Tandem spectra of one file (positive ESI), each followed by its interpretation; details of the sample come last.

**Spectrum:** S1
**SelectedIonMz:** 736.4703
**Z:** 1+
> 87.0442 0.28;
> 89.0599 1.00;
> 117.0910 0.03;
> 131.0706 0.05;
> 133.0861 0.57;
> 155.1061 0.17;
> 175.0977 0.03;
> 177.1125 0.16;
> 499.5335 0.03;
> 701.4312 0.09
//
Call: Low-mass fragments fit 133.0861 C6H13O3+, 131.0706 C6H11O3+, 89.0599 C4H9O2+, 87.0442 C4H7O2+. It comes off at 405 s.

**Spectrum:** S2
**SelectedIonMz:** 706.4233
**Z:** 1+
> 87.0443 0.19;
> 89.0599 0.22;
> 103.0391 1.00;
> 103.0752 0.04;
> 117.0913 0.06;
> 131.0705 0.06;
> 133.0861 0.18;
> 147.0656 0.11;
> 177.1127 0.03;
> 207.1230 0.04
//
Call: Low-mass fragments fit 147.0656 C6H11O4+, 133.0861 C6H13O3+, 131.0705 C6H11O3+, 117.0913 C6H13O2+, 103.0391 C4H7O3+, 89.0599 C4H9O2+, 87.0443 C4H7O2+. It comes off at 408 s.

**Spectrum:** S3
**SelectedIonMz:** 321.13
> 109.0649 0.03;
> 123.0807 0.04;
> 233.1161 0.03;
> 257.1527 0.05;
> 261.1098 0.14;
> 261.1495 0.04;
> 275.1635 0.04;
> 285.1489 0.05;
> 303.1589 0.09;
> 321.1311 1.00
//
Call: Low-mass fragments fit 123.0807 C8H11O+, 109.0649 C7H9O+. It comes off at 410 s.

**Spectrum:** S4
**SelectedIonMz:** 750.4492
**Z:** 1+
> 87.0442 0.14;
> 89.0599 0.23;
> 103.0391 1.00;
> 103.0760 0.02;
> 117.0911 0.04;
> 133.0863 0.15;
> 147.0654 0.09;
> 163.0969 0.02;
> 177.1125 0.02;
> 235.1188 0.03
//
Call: Low-mass fragments fit 147.0654 C6H11O4+, 133.0863 C6H13O3+, 103.0391 C4H7O3+, 89.0599 C4H9O2+, 87.0442 C4H7O2+. It comes off at 413 s.

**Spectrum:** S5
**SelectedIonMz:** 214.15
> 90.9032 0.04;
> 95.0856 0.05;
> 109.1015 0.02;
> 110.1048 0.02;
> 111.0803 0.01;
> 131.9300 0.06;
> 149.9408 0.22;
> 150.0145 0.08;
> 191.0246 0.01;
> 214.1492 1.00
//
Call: Unassigned. It comes off at 415 s.

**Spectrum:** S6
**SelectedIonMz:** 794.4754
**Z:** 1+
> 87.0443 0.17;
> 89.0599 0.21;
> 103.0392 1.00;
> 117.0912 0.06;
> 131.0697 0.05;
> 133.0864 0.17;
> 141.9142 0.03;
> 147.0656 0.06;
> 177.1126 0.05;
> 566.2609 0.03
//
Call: Low-mass fragments fit 147.0656 C6H11O4+, 133.0864 C6H13O3+, 117.0912 C6H13O2+, 103.0392 C4H7O3+, 89.0599 C4H9O2+, 87.0443 C4H7O2+. It comes off at 417 s.

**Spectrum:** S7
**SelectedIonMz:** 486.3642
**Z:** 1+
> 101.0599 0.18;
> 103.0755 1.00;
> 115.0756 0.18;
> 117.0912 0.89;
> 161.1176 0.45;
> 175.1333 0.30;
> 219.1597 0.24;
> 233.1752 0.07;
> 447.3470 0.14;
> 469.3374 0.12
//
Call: Low-mass fragments fit 161.1176 C8H17O3+, 117.0912 C6H13O2+, 115.0756 C6H11O2+, 103.0755 C5H11O2+, 101.0599 C5H9O2+. It comes off at 424 s.

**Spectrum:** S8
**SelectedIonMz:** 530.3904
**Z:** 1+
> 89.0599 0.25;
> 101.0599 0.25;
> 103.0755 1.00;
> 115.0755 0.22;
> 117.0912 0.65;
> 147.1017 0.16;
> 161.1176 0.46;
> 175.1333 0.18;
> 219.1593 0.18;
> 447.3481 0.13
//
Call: Low-mass fragments fit 161.1176 C8H17O3+, 147.1017 C7H15O3+, 117.0912 C6H13O2+, 115.0755 C6H11O2+, 103.0755 C5H11O2+, 101.0599 C5H9O2+, 89.0599 C4H9O2+. It comes off at 424 s.

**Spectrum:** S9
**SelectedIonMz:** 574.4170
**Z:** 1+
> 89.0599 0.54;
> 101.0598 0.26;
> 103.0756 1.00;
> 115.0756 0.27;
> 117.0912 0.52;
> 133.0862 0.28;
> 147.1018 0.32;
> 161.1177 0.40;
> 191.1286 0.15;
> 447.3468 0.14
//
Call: Low-mass fragments fit 161.1177 C8H17O3+, 147.1018 C7H15O3+, 133.0862 C6H13O3+, 117.0912 C6H13O2+, 115.0756 C6H11O2+, 103.0756 C5H11O2+, 101.0598 C5H9O2+, 89.0599 C4H9O2+. It comes off at 426 s.

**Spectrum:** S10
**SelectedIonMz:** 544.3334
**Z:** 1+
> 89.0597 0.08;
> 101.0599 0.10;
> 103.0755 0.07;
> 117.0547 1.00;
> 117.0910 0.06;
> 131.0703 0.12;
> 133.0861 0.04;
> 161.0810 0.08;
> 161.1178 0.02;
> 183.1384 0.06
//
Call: Low-mass fragments fit 161.0810 C7H13O4+, 131.0703 C6H11O3+, 117.0910 C6H13O2+, 117.0547 C5H9O3+, 103.0755 C5H11O2+, 101.0599 C5H9O2+, 89.0597 C4H9O2+. It comes off at 434 s.

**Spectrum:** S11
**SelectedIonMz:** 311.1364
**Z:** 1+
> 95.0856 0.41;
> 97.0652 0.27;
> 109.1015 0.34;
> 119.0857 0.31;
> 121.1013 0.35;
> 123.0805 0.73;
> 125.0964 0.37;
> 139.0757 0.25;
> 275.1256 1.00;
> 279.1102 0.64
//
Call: Low-mass fragments fit 125.0964 C8H13O+, 123.0805 C8H11O+, 121.1013 C9H13+, 119.0857 C9H11+, 109.1015 C8H13+, 97.0652 C6H9O+, 95.0856 C7H11+. It comes off at 439 s.

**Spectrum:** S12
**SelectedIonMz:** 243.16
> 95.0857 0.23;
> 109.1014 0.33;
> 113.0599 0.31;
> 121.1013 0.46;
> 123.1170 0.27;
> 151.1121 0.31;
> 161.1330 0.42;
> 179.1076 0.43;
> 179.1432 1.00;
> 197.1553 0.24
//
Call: Low-mass fragments fit 151.1121 C10H15O+, 123.1170 C9H15+, 121.1013 C9H13+, 113.0599 C6H9O2+, 109.1014 C8H13+, 95.0857 C7H11+. It comes off at 440 s.

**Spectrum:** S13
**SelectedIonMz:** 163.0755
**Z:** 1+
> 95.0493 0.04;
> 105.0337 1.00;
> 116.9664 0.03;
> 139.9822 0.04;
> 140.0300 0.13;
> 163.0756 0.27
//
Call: Unknown. It comes off at 449 s.

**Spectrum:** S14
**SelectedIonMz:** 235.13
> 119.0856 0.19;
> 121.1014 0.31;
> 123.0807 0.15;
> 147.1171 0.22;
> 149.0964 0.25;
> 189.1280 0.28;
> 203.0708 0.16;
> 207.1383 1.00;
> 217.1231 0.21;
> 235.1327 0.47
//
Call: Low-mass fragments fit 123.0807 C8H11O+, 121.1014 C9H13+. It comes off at 453 s.

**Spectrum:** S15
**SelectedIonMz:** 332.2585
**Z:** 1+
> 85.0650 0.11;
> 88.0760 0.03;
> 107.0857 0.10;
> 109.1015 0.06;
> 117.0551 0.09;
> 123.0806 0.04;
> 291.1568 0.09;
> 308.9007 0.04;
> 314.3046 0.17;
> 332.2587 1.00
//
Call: Low-mass fragments fit 123.0806 C8H11O+, 117.0551 C5H9O3+, 109.1015 C8H13+, 107.0857 C8H11+, 88.0760 C4H10NO+, 85.0650 C5H9O+. It comes off at 453 s.

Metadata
Source: Pseudo-nitzschia multiseries
MS platform: Q-Exactive
Study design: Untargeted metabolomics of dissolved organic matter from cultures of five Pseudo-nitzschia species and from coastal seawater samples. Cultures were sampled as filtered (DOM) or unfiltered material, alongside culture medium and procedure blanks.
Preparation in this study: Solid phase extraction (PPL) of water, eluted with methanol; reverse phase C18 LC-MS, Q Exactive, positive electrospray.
Sample metadata: extract: filtered (DOM); material: culture dissolved organic matter
Title: Pseudonitzschia Metabolomes
Keywords: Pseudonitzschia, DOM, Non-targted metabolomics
